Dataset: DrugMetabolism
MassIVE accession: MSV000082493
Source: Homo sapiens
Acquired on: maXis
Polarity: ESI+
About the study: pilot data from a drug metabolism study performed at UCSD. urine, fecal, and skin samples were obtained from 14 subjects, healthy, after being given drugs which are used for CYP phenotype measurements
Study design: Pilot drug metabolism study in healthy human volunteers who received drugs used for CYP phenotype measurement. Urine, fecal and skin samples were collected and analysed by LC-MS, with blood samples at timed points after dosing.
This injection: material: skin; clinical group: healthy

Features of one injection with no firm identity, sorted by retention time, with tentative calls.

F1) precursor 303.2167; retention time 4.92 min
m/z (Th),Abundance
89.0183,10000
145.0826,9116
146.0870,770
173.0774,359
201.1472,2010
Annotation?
Ion formula C16H31O5+; adduct and structure open. A better scan would help confirm this. Much of the strong signal is not assigned to this ion.

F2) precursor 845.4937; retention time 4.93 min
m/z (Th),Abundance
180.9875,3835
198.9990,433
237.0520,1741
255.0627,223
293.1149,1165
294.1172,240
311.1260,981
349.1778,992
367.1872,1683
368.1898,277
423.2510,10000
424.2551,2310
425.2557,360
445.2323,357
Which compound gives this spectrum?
Ion formula probably C40H79O14P2+.
Peaks:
180.9875 = C4H6O6P+
198.9990 = C4H8O7P+

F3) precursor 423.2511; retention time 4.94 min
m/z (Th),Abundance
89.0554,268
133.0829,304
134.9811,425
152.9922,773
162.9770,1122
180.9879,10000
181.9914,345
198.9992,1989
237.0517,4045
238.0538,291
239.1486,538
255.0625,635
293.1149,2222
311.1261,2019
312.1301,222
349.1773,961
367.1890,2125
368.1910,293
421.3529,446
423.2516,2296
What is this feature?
Likely dibutyl 2-dibutoxyphosphorylbutanedioate, CCCCOC(=O)CC(C(=O)OCCCC)P(=O)(OCCCC)OCCCC (C20H39O7P, [M+H]+).
Structure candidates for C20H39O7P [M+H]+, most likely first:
76% dibutyl 2-dibutoxyphosphorylbutanedioate, CCCCOC(=O)CC(C(=O)OCCCC)P(=O)(OCCCC)OCCCC
24% something else
Peaks:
162.9770 = C4H4O5P+
180.9879 = C4H6O6P+
198.9992 = C4H8O7P+
237.0517 = C8H14O6P+
255.0625 = C8H16O7P+
293.1149 = C12H22O6P+
311.1261 = C12H24O7P+
349.1773 = C16H30O6P+ (C4H10O lost)
367.1890 = C16H32O7P+ (C4H8 lost)
423.2516 = precursor

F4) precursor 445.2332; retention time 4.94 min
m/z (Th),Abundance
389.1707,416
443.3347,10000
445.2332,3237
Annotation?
Ion formula probably C20H39NaO7P+. Another ion of the same compound would help confirm this. Much of the strong signal is not assigned to this ion.

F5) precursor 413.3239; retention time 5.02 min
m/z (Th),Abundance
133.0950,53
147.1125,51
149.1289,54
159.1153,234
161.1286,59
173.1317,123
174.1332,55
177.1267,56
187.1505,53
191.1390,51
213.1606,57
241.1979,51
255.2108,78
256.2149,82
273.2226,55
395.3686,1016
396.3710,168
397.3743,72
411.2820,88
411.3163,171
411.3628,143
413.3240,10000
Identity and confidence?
Ion formula probably C22H46NaO5+. Another ion of the same compound would help confirm this.

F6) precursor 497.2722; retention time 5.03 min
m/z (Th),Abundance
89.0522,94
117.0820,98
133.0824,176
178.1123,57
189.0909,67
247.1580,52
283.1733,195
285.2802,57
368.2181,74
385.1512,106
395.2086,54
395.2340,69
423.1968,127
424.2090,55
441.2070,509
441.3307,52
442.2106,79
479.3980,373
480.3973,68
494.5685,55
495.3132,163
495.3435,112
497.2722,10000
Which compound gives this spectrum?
Ion formula C24H42NaO9+; adduct and structure open. Another ion of the same compound would help confirm this.

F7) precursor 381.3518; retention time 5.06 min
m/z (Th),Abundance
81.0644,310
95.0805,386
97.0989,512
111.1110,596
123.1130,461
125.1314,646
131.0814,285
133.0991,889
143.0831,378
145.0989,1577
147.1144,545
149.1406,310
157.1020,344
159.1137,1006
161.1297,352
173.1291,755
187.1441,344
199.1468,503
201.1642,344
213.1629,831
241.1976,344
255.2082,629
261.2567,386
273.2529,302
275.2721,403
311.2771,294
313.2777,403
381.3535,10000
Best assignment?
Ion formula probably C28H45+.

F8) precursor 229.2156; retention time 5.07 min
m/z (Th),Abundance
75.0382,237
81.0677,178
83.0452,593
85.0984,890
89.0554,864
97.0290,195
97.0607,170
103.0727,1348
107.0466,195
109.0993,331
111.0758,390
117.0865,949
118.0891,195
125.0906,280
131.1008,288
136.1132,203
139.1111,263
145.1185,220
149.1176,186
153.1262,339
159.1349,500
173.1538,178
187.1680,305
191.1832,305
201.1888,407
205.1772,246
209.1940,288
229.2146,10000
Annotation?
Ion formula C14H29O2+; adduct and structure open.

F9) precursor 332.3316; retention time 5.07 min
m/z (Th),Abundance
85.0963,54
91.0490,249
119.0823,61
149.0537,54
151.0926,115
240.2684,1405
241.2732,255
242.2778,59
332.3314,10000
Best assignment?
[M]+ of C23H42N; probably Benzyl-dimethyl-tetradecylammonium, CCCCCCCCCCCCCC[N+](C)(C)Cc1ccccc1 or a near isomer. Class: Benzene and substituted derivatives. A better scan would help confirm this.
Structure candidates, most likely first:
44% Benzyl-dimethyl-tetradecylammonium, CCCCCCCCCCCCCC[N+](C)(C)Cc1ccccc1 as [M]+
6% N-benzylhexadecan-1-amine, CCCCCCCCCCCCCCCCNCc1ccccc1 as [M+H]+
5% N-benzyl-N-ethyltetradecan-1-amine, CCCCCCCCCCCCCCN(CC)Cc1ccccc1 as [M+H]+
4% benzyl-dodecyl-diethylazanium, CCCCCCCCCCCC[N+](CC)(CC)Cc1ccccc1 as [M]+
41% something else
Peaks:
240.2684 = C16H34N+ (C7H8 lost)
332.3314 = precursor

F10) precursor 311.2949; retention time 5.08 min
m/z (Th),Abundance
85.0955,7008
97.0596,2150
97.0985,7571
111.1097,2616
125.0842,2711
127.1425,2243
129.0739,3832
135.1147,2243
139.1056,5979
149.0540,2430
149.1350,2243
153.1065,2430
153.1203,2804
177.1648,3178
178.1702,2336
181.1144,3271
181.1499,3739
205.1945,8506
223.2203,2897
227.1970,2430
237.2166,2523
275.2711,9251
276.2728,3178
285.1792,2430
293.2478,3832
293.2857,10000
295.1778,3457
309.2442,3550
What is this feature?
Ion formula C20H39O2+; adduct and structure open.

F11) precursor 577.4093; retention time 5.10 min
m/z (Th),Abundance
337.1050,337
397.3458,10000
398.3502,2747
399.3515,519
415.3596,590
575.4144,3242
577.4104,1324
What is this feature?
Ion formula probably C34H57O7+. A better scan would help confirm this.
Structure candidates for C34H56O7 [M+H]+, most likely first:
16% CC1CCC2(CC3CC4C5CCC6CC(OC7OC(CO)C(O)C(O)C7O)CCC6(C)C5CCC4(C)C3C2C)OC1
10% CC(C)C(C)CCC(C)C1CCC2C3CC=C4CC(OC5OC(CO)C(O)C(O)C5O)CCC4(C)C3C(=O)CC12C
74% something else
Peaks:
397.3458 = C28H45O+
415.3596 = C28H47O2+
577.4104 = precursor

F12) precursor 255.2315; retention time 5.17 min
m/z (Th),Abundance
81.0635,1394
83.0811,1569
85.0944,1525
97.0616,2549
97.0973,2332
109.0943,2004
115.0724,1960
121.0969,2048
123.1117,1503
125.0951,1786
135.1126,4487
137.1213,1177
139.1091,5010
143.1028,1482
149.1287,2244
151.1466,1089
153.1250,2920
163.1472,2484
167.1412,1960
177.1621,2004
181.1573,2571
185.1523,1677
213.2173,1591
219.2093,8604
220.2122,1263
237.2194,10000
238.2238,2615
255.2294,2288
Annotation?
Ion formula C16H31O2+; adduct and structure open. Much of the strong signal is not assigned to this ion.

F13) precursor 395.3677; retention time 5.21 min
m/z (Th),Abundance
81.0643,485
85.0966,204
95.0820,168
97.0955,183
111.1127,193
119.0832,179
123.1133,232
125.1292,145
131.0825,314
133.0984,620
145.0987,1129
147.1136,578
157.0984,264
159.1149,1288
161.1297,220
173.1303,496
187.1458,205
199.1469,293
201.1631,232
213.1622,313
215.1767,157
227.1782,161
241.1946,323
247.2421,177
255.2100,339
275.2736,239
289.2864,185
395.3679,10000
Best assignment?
Ion formula probably C29H47+. A better scan would help confirm this.

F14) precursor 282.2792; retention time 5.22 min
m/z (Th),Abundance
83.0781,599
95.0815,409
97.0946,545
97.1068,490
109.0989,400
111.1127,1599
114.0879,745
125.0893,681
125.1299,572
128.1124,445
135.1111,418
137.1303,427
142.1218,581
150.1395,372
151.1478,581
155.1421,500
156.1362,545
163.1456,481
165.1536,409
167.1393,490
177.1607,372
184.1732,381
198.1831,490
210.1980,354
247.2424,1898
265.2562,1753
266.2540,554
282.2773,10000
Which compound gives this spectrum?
Probably FA 18:1 amide, C18H35NO, as [M+H]+.

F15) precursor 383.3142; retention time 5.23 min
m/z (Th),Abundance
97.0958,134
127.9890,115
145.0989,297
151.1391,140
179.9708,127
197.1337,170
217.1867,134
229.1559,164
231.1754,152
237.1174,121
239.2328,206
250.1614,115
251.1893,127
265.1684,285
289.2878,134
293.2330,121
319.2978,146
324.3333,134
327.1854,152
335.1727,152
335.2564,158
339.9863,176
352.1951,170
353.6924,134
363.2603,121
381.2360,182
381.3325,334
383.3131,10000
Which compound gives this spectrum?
Ion formula C23H43O4+; adduct and structure open. A better scan would help confirm this.
